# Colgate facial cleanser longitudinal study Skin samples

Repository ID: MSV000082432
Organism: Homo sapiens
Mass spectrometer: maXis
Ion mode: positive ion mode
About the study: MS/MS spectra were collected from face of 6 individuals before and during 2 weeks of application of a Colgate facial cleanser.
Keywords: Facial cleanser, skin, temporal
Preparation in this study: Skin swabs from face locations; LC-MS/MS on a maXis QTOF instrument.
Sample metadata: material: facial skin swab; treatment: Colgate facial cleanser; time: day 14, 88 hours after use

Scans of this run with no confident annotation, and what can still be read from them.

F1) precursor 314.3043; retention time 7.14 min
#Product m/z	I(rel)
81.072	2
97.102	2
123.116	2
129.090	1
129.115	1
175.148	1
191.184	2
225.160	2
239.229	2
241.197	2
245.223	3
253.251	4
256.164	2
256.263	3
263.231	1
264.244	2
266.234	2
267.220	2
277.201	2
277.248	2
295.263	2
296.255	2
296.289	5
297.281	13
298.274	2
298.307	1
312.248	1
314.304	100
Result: Ion formula C19H40NO2+; adduct and structure open.

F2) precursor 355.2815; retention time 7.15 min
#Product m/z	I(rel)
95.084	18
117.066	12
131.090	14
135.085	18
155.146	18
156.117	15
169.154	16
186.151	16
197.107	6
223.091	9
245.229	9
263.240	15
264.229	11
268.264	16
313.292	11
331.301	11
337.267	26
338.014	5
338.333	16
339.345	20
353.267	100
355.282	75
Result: Ion formula C21H39O4+; adduct and structure open. A better scan would help confirm this.

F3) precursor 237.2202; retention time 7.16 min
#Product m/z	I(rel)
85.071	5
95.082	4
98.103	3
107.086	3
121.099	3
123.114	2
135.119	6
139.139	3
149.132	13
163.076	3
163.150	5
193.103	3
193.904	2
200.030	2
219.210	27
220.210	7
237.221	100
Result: Ion formula C16H29O+; adduct and structure open. A better scan would help confirm this. Confidence 0.98.
Peak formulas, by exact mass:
  107.086 C8H11+ (C8H18O lost)
  149.132 C11H17+ (C5H12O lost)
  219.210 C16H27+ (H2O lost)
  237.221 precursor
